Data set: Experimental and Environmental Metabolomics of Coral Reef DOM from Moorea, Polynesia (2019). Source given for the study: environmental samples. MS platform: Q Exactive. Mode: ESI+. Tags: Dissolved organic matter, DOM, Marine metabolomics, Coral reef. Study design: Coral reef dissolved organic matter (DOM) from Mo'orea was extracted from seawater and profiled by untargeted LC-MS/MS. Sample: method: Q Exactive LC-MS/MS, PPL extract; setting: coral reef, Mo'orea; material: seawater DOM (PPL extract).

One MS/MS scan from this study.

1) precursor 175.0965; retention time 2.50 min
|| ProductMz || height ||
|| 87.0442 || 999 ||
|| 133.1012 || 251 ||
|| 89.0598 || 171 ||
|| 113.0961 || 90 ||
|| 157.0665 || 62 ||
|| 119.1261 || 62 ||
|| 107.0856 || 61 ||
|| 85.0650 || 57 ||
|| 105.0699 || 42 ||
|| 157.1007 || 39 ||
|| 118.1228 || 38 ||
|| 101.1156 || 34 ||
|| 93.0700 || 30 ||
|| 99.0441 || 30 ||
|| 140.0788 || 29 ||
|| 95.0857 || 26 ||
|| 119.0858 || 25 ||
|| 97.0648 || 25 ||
Ion C8H15O4+, likely [M+H]+ of C8H14O4; structure open. Confidence 0.83.
Fragment ions: m/z 113.0961 C7H13O+ (loss of CH2O3) | m/z 89.0598 C4H9O2+ (loss of C4H6O2) | m/z 87.0442 C4H7O2+ (loss of C4H8O2) | m/z 85.0650 C5H9O+ (loss of C3H6O3)
